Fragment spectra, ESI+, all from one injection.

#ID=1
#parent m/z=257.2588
m=86.096 i=236 C5H12N+
m=87.099 i=57
m=103.117 i=37
m=110.100 i=29
m=112.081 i=36
m=135.042 i=34
m=165.076 i=32
m=212.200 i=62 C13H26NO+ (C2H7N lost)
m=240.230 i=91 C15H30NO+ (NH3 lost)
m=257.258 i=999 precursor
Likely formula C15H32N2O ([M+H]+, ion C15H33N2O+). (p = 0.83). Retention time: 4.4 min.

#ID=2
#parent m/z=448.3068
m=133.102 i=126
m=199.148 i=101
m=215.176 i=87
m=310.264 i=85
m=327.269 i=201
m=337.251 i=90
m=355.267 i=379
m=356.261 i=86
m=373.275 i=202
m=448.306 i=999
Best ion formula, uncertain: C26H42NO5+. Retention time: 4.5 min.

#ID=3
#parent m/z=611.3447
m=89.059 i=436
m=133.086 i=436
m=150.090 i=271 C9H12NO+
m=168.102 i=575 C9H14NO2+
m=177.113 i=379
m=221.138 i=170
m=275.176 i=329 C16H23N2O2+
m=293.185 i=948 C16H25N2O3+
m=294.189 i=331
m=611.343 i=999 precursor
Likely formula C33H46N4O7 ([M+H]+, ion C33H47N4O7+). This scan alone may not settle the call. (p = 0.76). Retention time: 4.4 min.

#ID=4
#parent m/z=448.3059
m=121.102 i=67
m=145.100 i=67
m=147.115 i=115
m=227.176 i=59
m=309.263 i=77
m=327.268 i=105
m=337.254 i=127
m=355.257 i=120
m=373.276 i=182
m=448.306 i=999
Ion formula C26H42NO5+; adduct and structure open. Retention time: 4.5 min.

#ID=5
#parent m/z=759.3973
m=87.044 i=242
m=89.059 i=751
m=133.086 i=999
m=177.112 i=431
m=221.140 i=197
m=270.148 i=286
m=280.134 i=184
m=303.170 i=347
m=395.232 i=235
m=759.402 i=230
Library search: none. No confident formula. Small ions: 133.086 C6H13O3+, 89.059 C4H9O2+, 87.044 C4H7O2+. Often a marker: 133.086 (polyethylene glycol unit), 89.059 (polyethylene glycol unit); isomers are possible. Retention time: 4.4 min.

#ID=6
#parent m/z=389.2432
m=134.096 i=173 C9H12N+
m=176.107 i=164 C11H14NO+
m=194.117 i=188 C11H16NO2+
m=204.138 i=128 C13H18NO+
m=246.148 i=150 C15H20NO2+
m=262.146 i=149
m=264.158 i=999 C15H22NO3+
m=265.160 i=169
m=355.266 i=113
m=389.243 i=570 precursor
Likely formula C22H32N2O4 ([M+H]+, ion C22H33N2O4+). (p = 0.77). Retention time: 4.5 min.

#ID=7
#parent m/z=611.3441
m=89.059 i=240
m=133.085 i=349
m=150.090 i=318 C9H12NO+
m=166.087 i=170
m=168.102 i=701 C9H14NO2+
m=177.112 i=185
m=275.174 i=270 C16H23N2O2+
m=293.186 i=999 C16H25N2O3+
m=609.331 i=164
m=611.345 i=946 precursor
Likely formula C33H46N4O7 ([M+H]+, ion C33H47N4O7+). Class: Tetrapyrroles and derivatives. This scan alone may not settle the call. (p = 0.78). Retention time: 4.4 min.

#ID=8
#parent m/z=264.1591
m=99.078 i=75
m=120.079 i=889 C8H10N+
m=121.082 i=45
m=139.071 i=32
m=166.085 i=999 C9H12NO2+ (C6H10O lost)
m=167.086 i=65
m=218.152 i=62
m=224.118 i=44
m=246.151 i=40
m=264.157 i=121 precursor
Ion formula C15H22NO3+; adduct and structure open. This scan alone may not settle the call. (p = 0.96). Retention time: 4.5 min.

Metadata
Sample origin: Homo sapiens
MS platform: maXis
Study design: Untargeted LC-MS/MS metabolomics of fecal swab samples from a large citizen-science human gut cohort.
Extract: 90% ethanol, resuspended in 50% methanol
Material: feces
Clinical group: unhealthy (not otherwise specified)
Title: AmericanGut3K dataset
Repository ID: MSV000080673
